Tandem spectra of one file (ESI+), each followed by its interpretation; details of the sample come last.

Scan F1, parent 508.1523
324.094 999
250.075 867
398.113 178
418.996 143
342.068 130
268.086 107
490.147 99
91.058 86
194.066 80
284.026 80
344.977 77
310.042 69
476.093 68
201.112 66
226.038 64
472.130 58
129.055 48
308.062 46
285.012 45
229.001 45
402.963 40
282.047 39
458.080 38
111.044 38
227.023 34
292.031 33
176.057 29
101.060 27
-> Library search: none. Tentative formulas, best first: C24H25F3N3O4S+ (79% of fragment height). Retention 493 s.

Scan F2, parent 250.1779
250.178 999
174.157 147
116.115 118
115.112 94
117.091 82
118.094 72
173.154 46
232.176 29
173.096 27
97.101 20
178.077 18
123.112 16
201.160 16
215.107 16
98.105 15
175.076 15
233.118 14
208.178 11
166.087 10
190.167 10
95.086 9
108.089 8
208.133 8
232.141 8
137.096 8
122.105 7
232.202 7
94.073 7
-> Ion formula C13H25NNaO2+; adduct and structure open. This ion alone may not settle the call. Retention 493 s.

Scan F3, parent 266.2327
173.154 999 C10H21O2+ loss of C3H11NO2
115.112 805 C7H15O+ loss of C6H17NO3
249.206 635 C13H29O4+ loss of NH3
117.091 395 C6H13O2+ loss of C7H19NO2
137.060 69
97.101 68 C7H13+ loss of C6H19NO4
173.081 55
101.096 47 C6H13O+ loss of C7H19NO3
155.071 37
231.195 21
81.070 21
249.113 20
249.153 20
99.080 20
175.133 17
135.102 17
231.139 16
127.075 15
109.065 14
111.044 14
248.169 10
-> [M+NH4]+ of C13H28O4, probably Tri(propylene glycol) butyl ether, CCCCOCC(C)OCC(C)OCC(C)O. Class: Organooxygen compounds. Confidence 0.71. Retention 494 s.
Chance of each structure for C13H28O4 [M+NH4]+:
- 0.71 Tri(propylene glycol) butyl ether, CCCCOCC(C)OCC(C)OCC(C)O
- 0.08 3-[3-(3-butoxypropoxy)propoxy]propan-1-ol, CCCCOCCCOCCCOCCCO
- 0.21 none of these

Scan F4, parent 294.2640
249.206 999 C13H29O4+ loss of C2H7N
173.154 990
115.112 764 C7H15O+ loss of C8H21NO3
171.138 585
99.044 270 C5H7O2+ loss of C10H29NO2
117.091 270 C6H13O2+ loss of C9H23NO2
81.070 244 C6H9+
107.086 242 C8H11+ loss of C7H25NO4
93.070 222 C7H9+
276.168 172
157.050 166
259.171 157
161.096 150
95.086 143 C7H11+ loss of C8H25NO4
133.101 139 C10H13+ loss of C5H23NO4
231.138 138
277.145 131
159.117 127
259.134 120
119.086 110 C9H11+ loss of C6H25NO4
105.070 105 C8H9+ loss of C7H27NO4
222.147 104
135.081 99
111.081 99 C7H11O+ loss of C8H25NO3
145.101 96
121.101 91 C9H13+ loss of C6H23NO4
217.086 90
258.158 89
-> Likely formula C15H32O4 ([M+NH4]+, ion C15H36NO4+). Confidence 0.87. Retention 495 s.

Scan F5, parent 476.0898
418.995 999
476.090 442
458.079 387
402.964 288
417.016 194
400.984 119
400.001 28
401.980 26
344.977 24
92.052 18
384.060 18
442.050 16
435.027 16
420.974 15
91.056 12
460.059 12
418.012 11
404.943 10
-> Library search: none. Formula: undetermined. Mass differences fit H2O to 458.079, C3H9N to 417.016. Retention 495 s.

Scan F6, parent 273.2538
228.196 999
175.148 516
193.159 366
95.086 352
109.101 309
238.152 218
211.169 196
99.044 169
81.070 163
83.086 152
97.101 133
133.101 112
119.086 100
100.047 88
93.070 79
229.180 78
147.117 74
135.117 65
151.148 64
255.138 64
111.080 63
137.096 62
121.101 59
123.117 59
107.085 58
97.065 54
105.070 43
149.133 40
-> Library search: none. Tentative formulas, best first: C15H33N2O2+ (61% of fragment height). Mass differences fit C2H7N to 228.196. Small ions: 151.148 C11H19+, 123.117 C9H15+, 109.101 C8H13+, 97.101 C7H13+, 95.086 C7H11+, 83.086 C6H11+, 81.070 C6H9+. Retention 497 s.

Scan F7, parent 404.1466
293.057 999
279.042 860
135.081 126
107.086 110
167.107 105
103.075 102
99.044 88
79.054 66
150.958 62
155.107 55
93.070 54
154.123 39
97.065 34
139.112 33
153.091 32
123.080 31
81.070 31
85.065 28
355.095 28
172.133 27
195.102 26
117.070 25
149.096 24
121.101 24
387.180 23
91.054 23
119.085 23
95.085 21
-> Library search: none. Tentative formulas, best first: C14H27N3NaO7S+ (100% of fragment height). Small ions: 167.107 C10H15O2+, 155.107 C9H15O2+, 135.081 C9H11O+, 107.086 C8H11+, 103.075 C5H11O2+, 99.044 C5H7O2+, 93.070 C7H9+, 79.054 C6H7+. Retention 498 s.

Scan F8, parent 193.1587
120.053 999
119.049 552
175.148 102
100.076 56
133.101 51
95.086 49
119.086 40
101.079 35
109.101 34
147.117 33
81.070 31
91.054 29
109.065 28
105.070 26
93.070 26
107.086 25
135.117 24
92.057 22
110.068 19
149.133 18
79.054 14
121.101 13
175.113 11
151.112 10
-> Ion formula C13H21O+; adduct and structure open. Possibly formed in the source. Much of the strong signal is not assigned to this ion. Retention 499 s.

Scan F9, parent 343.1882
243.099 999 C8H20O6P+ loss of C6H12O
98.984 766 H4O4P+
143.010 759 C2H8O5P+
325.212 706
311.197 680
343.191 429 C14H32O7P+ precursor
83.086 390 C6H11+
101.096 356 C6H13O+
255.171 330
199.073 249 C6H16O5P+ loss of C8H16O2
125.000 244 C2H6O4P+
241.156 143 C10H26O4P+ loss of C4H6O3
100.076 136
240.232 136
197.130 131 C8H22O3P+ loss of C6H10O4
293.186 128
109.101 125 C8H13+
225.125 124 C9H22O4P+ loss of C5H10O3
95.086 124 C7H11+
145.101 119 C11H13+ loss of C3H19O7P
142.086 115
119.085 111 C9H11+
157.102 109 C12H13+ loss of C2H19O7P
187.037 107 C4H12O6P+ loss of C10H20O
123.081 103 C8H11O+
121.101 99 C9H13+
93.070 99 C7H9+
153.092 96 C9H13O2+ loss of C5H19O5P
-> Tentatively bis(2-butoxyethyl) 2-hydroxyethyl phosphate, CCCCOCCOP(=O)(OCCO)OCCOCCCC or a related isomer (C14H31O7P, [M+H]+). Confidence 0.51. Retention 500 s.
Chance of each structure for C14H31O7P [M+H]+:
- 0.23 bis(2-butoxyethyl) 2-hydroxyethyl phosphate, CCCCOCCOP(=O)(OCCO)OCCOCCCC
- 0.77 none of these

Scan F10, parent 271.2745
240.232 999 C15H30NO+ loss of CH5N
271.274 350 C16H35N2O+ precursor
254.248 136 C16H32NO+ loss of NH3
147.117 40 C11H15+ loss of C5H20N2O
109.101 35
95.086 28
183.174 23
107.085 18
81.070 18
161.133 16
167.106 16
195.121 15
121.101 13
203.179 12
125.096 11
133.101 11
253.159 11
109.065 10
-> Tentatively N-[3-(methylamino)propyl]dodecanamide, CCCCCCCCCCCC(=O)NCCCNC or a related isomer (C16H34N2O, [M+H]+). Confidence 0.67. Retention 501 s.
Chance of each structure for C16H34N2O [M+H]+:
- 0.67 N-[3-(methylamino)propyl]dodecanamide, CCCCCCCCCCCC(=O)NCCCNC
- 0.33 none of these

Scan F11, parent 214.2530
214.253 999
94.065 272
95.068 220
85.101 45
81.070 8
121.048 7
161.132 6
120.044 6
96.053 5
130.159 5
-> Ion formula C14H32N+; adduct and structure open. Retention 502 s.

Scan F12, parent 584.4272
210.185 999 C13H24NO+
397.306 443 C22H41N2O4+ loss of C9H17NO3
227.212 304 C13H27N2O+
168.138 227 C10H18NO+
154.123 199 C9H16NO+
171.149 169 C9H19N2O+
185.165 158 C10H21N2O+
196.170 151 C12H22NO+
379.296 129 C22H39N2O3+
355.259 85 C19H35N2O4+
369.275 84 C20H37N2O4+
380.280 71 C22H38NO4+
361.285 71 C22H37N2O2+
209.201 67 C13H25N2+
170.118 59 C9H16NO2+
213.196 43 C12H25N2O+
351.263 40
337.249 35
228.196 34
333.254 27
362.269 27
411.322 25
319.239 24
109.101 23
175.148 22
125.096 19
107.086 19
193.159 19
-> Tentative composition C31H58N3O7+. This ion alone may not settle the call. Confidence 0.60. Retention 504 s.

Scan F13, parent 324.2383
185.117 999
199.133 680
95.086 554 C7H11+
103.075 320 C5H11O2+
167.107 229 C10H15O2+ loss of C5H19NO4
229.143 206 C12H21O4+ loss of C3H13NO2
123.080 204 C8H11O+
141.091 160 C8H13O2+ loss of C7H21NO4
243.158 158
103.039 153 C4H7O3+
261.169 134 C13H25O5+ loss of C2H9NO
289.180 110
141.055 95 C7H9O3+ loss of C8H25NO3
155.107 91 C9H15O2+ loss of C6H19NO4
137.096 87 C9H13O+ loss of C6H21NO5
275.186 60 C14H27O5+ loss of CH7NO
99.044 59 C5H7O2+
307.187 57
260.185 53 C13H26NO4+ loss of C2H8O2
93.070 53 C7H9+
81.070 52 C6H9+
307.154 52
95.049 46 C6H7O+
105.070 42 C8H9+
201.148 41
289.144 40
107.086 37
247.170 37
-> Likely formula C15H30O6 ([M+NH4]+, ion C15H34NO6+). Confidence 0.90. Retention 508 s.

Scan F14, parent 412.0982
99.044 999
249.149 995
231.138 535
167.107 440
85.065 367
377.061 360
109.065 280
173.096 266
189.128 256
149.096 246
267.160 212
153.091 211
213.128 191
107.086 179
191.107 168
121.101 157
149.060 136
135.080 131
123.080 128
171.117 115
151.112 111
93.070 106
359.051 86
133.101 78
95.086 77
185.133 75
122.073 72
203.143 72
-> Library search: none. Tentative formulas, best first: C19H23ClNO5S+ (100% of fragment height). Mass differences fit H2O + NH3 to 377.061. Small ions: 171.117 C13H15+, 167.107 C10H15O2+, 153.091 C9H13O2+, 151.112 C10H15O+, 149.096 C10H13O+, 135.080 C9H11O+, 133.101 C10H13+, 123.080 C8H11O+, 121.101 C9H13+, 109.065 C7H9O+, 107.086 C8H11+, 99.044 C5H7O2+, 95.086 C7H11+, 93.070 C7H9+, 85.065 C5H9O+. Retention 509 s.

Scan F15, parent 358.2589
91.058 999
151.076 752 C9H11O2+
221.154 620
95.086 540 C7H11+
305.211 492 C19H29O3+ loss of 2 H2O + NH3
93.070 487 C7H9+
107.086 456 C8H11+
175.149 446 C13H19+ loss of C6H17NO5
133.101 373 C10H13+
81.070 369 C6H9+
135.117 342 C10H15+
99.044 328 C5H7O2+
121.101 318 C9H13+
203.143 311
151.112 296 C10H15O+
95.049 279 C6H7O+
97.065 278 C6H9O+
109.065 268 C7H9O+
153.091 263 C9H13O2+
111.080 255 C7H11O+
229.123 249
105.070 248 C8H9+
119.086 247 C9H11+
323.186 243
125.096 240 C8H13O+
305.175 237
343.998 235
123.081 231 C8H11O+
-> Tentative composition C19H36NO5+. Confidence 0.81. Retention 509 s.

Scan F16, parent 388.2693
277.044 999
153.091 375 C9H13O2+
181.122 357 C11H17O2+
307.113 267
123.081 222 C8H11O+
171.102 207 C9H15O3+
107.086 189 C8H11+
85.065 152 C5H9O+
163.112 110 C11H15O+
121.101 97 C9H13+
209.154 95 C13H21O2+ loss of C7H17NO4
111.081 91 C7H11O+
93.070 88 C7H9+
109.101 84 C8H13+
81.070 84 C6H9+
95.086 82 C7H11+
99.044 79 C5H7O2+
109.065 77 C7H9O+
105.070 77 C8H9+
199.133 75 C11H19O3+ loss of C9H19NO3
113.060 70 C6H9O2+
151.112 69 C10H15O+
79.054 68 C6H7+
145.101 68 C11H13+
91.054 67 C7H7+
119.086 65 C9H11+
135.080 64 C9H11O+
95.049 62 C6H7O+
-> Likely formula C20H34O6 ([M+NH4]+, ion C20H38NO6+). A better scan would help confirm this. Confidence 0.84. Retention 510 s.

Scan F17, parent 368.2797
333.207 999
149.060 892 C9H9O2+
333.169 690
287.200 630 C19H27O2+ loss of C2H11NO2
315.196 603
351.180 543
107.086 490 C8H11+
95.049 488 C6H7O+
101.060 482 C5H9O2+
109.101 456 C8H13+
141.055 453 C7H9O3+
305.174 433
85.065 414 C5H9O+
149.096 397 C10H13O+
99.044 375 C5H7O2+
95.086 367 C7H11+
109.065 361 C7H9O+
159.117 348 C12H15+
161.096 344 C11H13O+
351.217 331
167.107 312 C10H15O2+
133.101 305 C10H13+
119.086 303 C9H11+
81.070 298 C6H9+
153.092 296 C9H13O2+
297.186 292
135.080 280 C9H11O+
145.101 280 C11H13+
-> Likely formula C21H34O4 ([M+NH4]+, ion C21H38NO4+). Confidence 0.79. Retention 511 s.

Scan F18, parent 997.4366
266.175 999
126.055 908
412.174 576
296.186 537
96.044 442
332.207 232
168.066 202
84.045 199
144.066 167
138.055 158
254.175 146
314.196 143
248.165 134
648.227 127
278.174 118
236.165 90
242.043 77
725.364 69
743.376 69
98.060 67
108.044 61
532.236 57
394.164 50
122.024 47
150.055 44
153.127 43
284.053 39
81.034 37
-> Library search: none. Formula: undetermined. Small ions: 168.066 C8H10NO3+, 144.066 C6H10NO3+, 138.055 C7H8NO2+, 126.055 C6H8NO2+, 108.044 C6H6NO+, 98.060 C5H8NO+, 96.044 C5H6NO+, 84.045 C4H6NO+. Retention 511 s.

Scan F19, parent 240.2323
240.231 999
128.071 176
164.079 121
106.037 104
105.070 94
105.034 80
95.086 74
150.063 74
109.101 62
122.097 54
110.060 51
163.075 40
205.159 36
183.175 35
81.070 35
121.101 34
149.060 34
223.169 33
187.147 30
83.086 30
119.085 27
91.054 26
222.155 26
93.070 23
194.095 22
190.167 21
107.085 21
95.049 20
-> Tentative composition C15H30NO+. A better scan would help confirm this. Retention 512 s.

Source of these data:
Source given for the study: environmental samples
Mass spectrometer: Q Exactive
Study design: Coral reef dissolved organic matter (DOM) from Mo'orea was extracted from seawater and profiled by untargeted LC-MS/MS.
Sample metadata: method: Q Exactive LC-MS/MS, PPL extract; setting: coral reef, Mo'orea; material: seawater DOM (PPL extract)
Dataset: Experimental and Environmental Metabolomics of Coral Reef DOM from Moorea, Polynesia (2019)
